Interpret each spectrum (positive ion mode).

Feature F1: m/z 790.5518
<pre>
mz 120.9647 abund 12
mz 164.0063 abund 22
mz 184.0710 abund 100 [C5H15NO4P+]
mz 185.0745 abund 19
mz 186.0752 abund 21
mz 187.0795 abund 4
mz 341.3017 abund 4
mz 627.5287 abund 10 [C41H71O4+]
mz 649.5087 abund 42 [C36H74O7P+]
mz 747.4874 abund 4
</pre>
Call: Likely formula C42H80NO10P ([M+H]+, ion C42H81NO10P+). Likely class: Glycerophospholipids. This scan alone may not settle the call. Eluted at 57.0 min.

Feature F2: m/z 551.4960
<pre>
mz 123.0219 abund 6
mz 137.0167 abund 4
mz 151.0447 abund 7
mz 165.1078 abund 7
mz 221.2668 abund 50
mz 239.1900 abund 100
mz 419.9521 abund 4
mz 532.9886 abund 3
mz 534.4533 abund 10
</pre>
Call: Ion formula C35H67O4+; adduct and structure open. This scan alone may not settle the call. Eluted at 57.1 min.

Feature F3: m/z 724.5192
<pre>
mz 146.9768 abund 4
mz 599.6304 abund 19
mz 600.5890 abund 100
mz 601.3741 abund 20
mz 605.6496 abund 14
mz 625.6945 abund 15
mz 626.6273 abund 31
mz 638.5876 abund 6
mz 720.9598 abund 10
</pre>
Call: Ion formula C41H75NO7P+; adduct and structure open. This scan alone may not settle the call. Much of the strong signal is not assigned to this ion. Eluted at 57.4 min.

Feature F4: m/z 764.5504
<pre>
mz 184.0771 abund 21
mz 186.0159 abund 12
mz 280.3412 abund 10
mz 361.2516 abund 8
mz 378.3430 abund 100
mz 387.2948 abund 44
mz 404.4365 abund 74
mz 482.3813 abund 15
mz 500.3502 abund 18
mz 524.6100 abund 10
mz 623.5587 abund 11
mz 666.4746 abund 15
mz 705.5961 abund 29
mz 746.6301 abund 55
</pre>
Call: Ion formula probably C44H79NO7P+. This scan alone may not settle the call. Eluted at 57.4 min.

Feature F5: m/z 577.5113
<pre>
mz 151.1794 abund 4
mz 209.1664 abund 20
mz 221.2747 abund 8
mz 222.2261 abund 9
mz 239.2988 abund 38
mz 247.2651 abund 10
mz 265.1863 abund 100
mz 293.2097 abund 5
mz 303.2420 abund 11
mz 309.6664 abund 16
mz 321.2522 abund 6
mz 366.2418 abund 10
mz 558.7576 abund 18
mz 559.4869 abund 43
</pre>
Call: Ion formula C37H69O4+; adduct and structure open. This scan alone may not settle the call. Much of the strong signal is not assigned to this ion. Eluted at 57.4 min.

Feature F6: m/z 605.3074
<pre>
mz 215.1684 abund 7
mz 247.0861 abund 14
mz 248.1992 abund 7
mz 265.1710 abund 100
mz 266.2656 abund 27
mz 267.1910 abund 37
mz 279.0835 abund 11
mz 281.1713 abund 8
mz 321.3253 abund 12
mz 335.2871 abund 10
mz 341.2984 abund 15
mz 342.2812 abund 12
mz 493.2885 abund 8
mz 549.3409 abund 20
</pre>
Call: Ion formula C33H51O6P2+; adduct and structure open. This scan alone may not settle the call. Eluted at 57.9 min.

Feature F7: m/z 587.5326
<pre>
mz 91.0534 abund 28 [C7H7+]
mz 93.0690 abund 49 [C7H9+]
mz 95.0846 abund 100 [C7H11+]
mz 97.0638 abund 25 [C6H9O+]
mz 97.1003 abund 32 [C7H13+]
mz 105.0690 abund 23 [C8H9+]
mz 107.0845 abund 38 [C8H11+]
mz 109.1001 abund 60 [C8H13+]
mz 119.0843 abund 28 [C9H11+]
mz 121.0999 abund 57 [C9H13+]
mz 123.1156 abund 23 [C9H15+]
mz 133.0998 abund 22 [C10H13+]
mz 135.1154 abund 40 [C10H15+]
mz 149.1308 abund 14 [C11H17+]
</pre>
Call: Ion formula probably C39H71O3+. Eluted at 58.3 min.

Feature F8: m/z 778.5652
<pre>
mz 361.3813 abund 9
mz 387.3058 abund 35
mz 389.3730 abund 3
mz 390.4017 abund 5
mz 392.3044 abund 100
mz 418.3398 abund 37 [C23H49NO3P+]
mz 637.5613 abund 9 [C40H78O3P+]
mz 760.6285 abund 23
</pre>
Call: Ion formula C45H81NO7P+; adduct and structure open. Likely class: Glycerophospholipids. This scan alone may not settle the call. Eluted at 58.7 min.

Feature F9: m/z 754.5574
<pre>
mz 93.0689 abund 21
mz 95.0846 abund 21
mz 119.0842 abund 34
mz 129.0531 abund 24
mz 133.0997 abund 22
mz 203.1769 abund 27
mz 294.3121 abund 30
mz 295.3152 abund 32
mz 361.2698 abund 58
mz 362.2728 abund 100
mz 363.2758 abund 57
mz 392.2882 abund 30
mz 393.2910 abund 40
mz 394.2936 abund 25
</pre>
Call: Low-mass fragments fit 133.0997 C10H13+, 129.0531 C6H9O3+, 119.0842 C9H11+, 95.0846 C7H11+, 93.0689 C7H9+. No formula scored well. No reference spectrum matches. Eluted at 58.7 min.

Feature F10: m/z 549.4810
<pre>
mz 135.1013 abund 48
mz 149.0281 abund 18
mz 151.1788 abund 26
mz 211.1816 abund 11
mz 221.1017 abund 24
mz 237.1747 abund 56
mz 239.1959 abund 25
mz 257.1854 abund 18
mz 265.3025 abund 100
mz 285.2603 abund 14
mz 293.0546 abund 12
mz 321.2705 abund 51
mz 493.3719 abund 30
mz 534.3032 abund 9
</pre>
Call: Ion formula C35H65O4+; adduct and structure open. This scan alone may not settle the call. Much of the strong signal is not assigned to this ion. Eluted at 58.8 min.

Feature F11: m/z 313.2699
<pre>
mz 95.0846 abund 34 [C7H11+]
mz 97.1002 abund 10 [C7H13+]
mz 101.0587 abund 1 [C5H9O2+]
mz 103.0742 abund 5 [C5H11O2+]
mz 109.1001 abund 22 [C8H13+]
mz 111.1157 abund 3 [C8H15+]
mz 117.0899 abund 3 [C6H13O2+]
mz 121.0997 abund 1
mz 123.1156 abund 10 [C9H15+]
mz 137.1309 abund 4 [C10H17+]
mz 221.2243 abund 1 [C16H29+ loss of C3H8O3]
mz 239.2343 abund 5 [C16H31O+ loss of C3H6O2]
mz 257.2444 abund 19 [C16H33O2+ loss of C3H4O]
mz 313.2703 abund 100 [C19H37O3+ precursor]
</pre>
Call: Probably MG 16:0, C19H38O4, as [M+H-H2O]+. Eluted at 59.0 min.

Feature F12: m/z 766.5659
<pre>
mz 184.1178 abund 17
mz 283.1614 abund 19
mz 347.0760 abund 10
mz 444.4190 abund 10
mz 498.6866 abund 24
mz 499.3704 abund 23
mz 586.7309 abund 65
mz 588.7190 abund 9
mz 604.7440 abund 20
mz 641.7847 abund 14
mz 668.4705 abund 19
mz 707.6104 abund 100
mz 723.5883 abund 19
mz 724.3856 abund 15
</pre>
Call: Ion formula C44H81NO7P+; adduct and structure open. This scan alone may not settle the call. Eluted at 59.3 min.

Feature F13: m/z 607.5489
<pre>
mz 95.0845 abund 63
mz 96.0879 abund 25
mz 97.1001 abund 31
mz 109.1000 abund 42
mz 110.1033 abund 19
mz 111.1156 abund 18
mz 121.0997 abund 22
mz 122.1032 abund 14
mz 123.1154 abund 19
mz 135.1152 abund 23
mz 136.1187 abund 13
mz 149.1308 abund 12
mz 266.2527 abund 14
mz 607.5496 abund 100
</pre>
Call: Low-mass fragments fit 149.1308 C11H17+, 135.1152 C10H15+, 123.1154 C9H15+, 121.0997 C9H13+, 111.1156 C8H15+, 109.1000 C8H13+, 97.1001 C7H13+, 95.0845 C7H11+. No formula scored well. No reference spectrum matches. Eluted at 59.4 min.

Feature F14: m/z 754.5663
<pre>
mz 363.3064 abund 26
mz 364.3062 abund 49
mz 365.3593 abund 14
mz 390.4183 abund 6
mz 391.3468 abund 13
mz 392.3169 abund 100
mz 393.3112 abund 6 [C28H41O+]
mz 445.2021 abund 6
mz 587.1822 abund 4
mz 613.4692 abund 5
mz 695.6312 abund 6
mz 697.0626 abund 4
mz 736.7228 abund 7
mz 737.6890 abund 41
</pre>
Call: Ion formula C43H81NO7P+; adduct and structure open. Likely class: Glycerophospholipids. This scan alone may not settle the call. Eluted at 59.7 min.

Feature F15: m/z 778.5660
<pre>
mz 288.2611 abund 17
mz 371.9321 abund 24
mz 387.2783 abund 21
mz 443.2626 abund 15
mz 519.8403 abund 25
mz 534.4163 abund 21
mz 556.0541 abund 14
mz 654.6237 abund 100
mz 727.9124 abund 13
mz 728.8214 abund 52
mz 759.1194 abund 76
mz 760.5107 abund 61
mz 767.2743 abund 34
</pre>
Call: Ion formula C45H81NO7P+; adduct and structure open. This scan alone may not settle the call. Much of the strong signal is not assigned to this ion. Eluted at 59.8 min.

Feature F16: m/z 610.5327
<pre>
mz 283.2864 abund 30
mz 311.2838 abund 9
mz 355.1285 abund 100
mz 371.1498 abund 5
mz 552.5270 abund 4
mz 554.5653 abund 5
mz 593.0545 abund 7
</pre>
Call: Likely siloxane background ion. This scan alone may not settle the call. Eluted at 59.8 min.

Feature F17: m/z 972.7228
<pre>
mz 184.0701 abund 21 [C9H12O4+•]
mz 242.8720 abund 6
mz 250.2505 abund 22 [C17H32N+]
mz 251.2547 abund 14
mz 262.2494 abund 100 [C18H32N+]
mz 263.2530 abund 62
mz 264.2659 abund 55 [C18H34N+]
mz 280.2614 abund 9 [C18H34NO+]
mz 459.7236 abund 6
mz 508.7657 abund 5
mz 586.8900 abund 7
mz 692.5479 abund 8
</pre>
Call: Likely formula C54H101NO13 ([M+H]+, ion C54H102NO13+). Eluted at 60.0 min.

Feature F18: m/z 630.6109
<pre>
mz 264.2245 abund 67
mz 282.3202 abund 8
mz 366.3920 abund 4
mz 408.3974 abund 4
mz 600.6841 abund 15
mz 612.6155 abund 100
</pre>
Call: Ion formula C42H80NO2+; adduct and structure open. This scan alone may not settle the call. Much of the strong signal is not assigned to this ion. Eluted at 60.2 min.

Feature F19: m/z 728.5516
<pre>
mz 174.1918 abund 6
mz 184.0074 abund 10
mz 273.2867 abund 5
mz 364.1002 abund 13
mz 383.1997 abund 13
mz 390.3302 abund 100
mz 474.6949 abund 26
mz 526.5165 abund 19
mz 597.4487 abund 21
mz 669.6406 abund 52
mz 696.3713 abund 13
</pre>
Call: Ion formula C41H79NO7P+; adduct and structure open. This scan alone may not settle the call. Eluted at 60.2 min.

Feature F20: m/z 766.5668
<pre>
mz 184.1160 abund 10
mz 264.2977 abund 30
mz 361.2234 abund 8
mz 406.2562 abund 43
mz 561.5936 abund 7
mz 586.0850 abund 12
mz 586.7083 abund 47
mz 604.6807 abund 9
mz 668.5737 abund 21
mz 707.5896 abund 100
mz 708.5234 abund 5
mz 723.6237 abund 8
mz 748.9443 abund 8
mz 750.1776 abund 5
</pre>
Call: Ion formula probably C44H81NO7P+. Much of the strong signal is not assigned to this ion. Eluted at 60.3 min.

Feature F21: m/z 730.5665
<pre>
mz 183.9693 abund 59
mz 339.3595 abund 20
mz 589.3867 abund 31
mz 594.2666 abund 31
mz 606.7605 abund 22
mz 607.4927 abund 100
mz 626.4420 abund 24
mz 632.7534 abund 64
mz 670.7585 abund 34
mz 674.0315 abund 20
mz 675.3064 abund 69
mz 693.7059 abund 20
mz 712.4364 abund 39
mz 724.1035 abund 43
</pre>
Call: Ion formula C41H81NO7P+; adduct and structure open. This scan alone may not settle the call. Eluted at 60.4 min.

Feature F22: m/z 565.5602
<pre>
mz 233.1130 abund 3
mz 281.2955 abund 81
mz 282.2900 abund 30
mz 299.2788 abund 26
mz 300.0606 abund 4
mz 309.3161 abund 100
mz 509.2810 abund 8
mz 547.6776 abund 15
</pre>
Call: Ion formula C36H73N2O2+; adduct and structure open. This scan alone may not settle the call. Eluted at 60.5 min.

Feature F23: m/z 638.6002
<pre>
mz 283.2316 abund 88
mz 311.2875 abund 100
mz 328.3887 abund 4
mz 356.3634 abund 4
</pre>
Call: Ion formula C40H80NO4+; adduct and structure open. This scan alone may not settle the call. Eluted at 60.7 min.

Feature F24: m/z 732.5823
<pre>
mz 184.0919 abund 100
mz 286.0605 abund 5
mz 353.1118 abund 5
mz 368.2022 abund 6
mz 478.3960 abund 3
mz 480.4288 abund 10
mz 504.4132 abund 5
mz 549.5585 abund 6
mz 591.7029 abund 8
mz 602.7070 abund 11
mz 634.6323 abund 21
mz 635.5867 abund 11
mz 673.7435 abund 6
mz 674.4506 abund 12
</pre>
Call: Ion formula C41H83NO7P+; adduct and structure open. This scan alone may not settle the call. Eluted at 60.7 min.

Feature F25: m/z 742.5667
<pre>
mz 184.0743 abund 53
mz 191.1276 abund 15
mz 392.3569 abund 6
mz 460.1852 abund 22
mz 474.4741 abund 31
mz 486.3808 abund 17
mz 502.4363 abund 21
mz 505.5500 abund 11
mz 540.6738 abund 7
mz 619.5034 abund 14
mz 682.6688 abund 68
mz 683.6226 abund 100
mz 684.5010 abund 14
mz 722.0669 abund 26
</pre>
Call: Ion formula probably C42H81NO7P+. Eluted at 60.8 min.

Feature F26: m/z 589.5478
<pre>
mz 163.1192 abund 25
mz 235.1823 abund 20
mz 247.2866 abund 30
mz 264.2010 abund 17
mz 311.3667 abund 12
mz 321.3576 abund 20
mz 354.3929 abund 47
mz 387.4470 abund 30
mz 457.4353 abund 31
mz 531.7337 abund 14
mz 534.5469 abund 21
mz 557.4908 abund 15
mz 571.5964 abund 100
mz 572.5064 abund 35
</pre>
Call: Ion formula C39H73O3+; adduct and structure open. This scan alone may not settle the call. Eluted at 60.8 min.

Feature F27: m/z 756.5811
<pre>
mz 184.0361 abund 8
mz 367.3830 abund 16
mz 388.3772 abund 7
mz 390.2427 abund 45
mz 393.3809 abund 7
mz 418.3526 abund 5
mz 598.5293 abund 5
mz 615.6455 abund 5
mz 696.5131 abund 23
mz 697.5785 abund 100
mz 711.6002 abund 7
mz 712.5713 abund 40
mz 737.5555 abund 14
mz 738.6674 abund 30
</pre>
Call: Ion formula C43H83NO7P+; adduct and structure open. This scan alone may not settle the call. Eluted at 60.9 min.

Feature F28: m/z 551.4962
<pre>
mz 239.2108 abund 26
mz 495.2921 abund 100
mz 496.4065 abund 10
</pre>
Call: Ion formula C35H67O4+; adduct and structure open. This scan alone may not settle the call. Much of the strong signal is not assigned to this ion. Eluted at 61.2 min.

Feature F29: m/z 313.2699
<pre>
mz 93.0690 abund 4 [C7H9+]
mz 95.0846 abund 100 [C7H11+]
mz 97.1002 abund 25 [C7H13+]
mz 103.0743 abund 18 [C5H11O2+]
mz 109.1001 abund 53 [C8H13+]
mz 111.1157 abund 6 [C8H15+]
mz 117.0900 abund 6 [C6H13O2+]
mz 123.1155 abund 22 [C9H15+]
mz 131.1051 abund 4
mz 135.1153 abund 4
mz 137.1311 abund 7 [C10H17+]
mz 239.2330 abund 4
mz 257.2444 abund 23 [C16H33O2+ loss of C3H4O]
mz 313.2705 abund 67 [C19H37O3+ precursor]
</pre>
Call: Probably MG 16:0, C19H38O4, as [M+H-H2O]+. Eluted at 61.2 min.

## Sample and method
Sample origin: Homo sapiens
Acquired on: LTQ Orbitrap Velos
Sample metadata: time: 12 h; treatment: pandemic H1N1 influenza virus (Cal04); method: lipidomics LC-MS/MS, positive mode, C18 column, LTQ Orbitrap Velos; material: cultured lung cells, lipid extract; extract: MPLEx chloroform/methanol, organic phase (lipids); strain: Calu-3
Project: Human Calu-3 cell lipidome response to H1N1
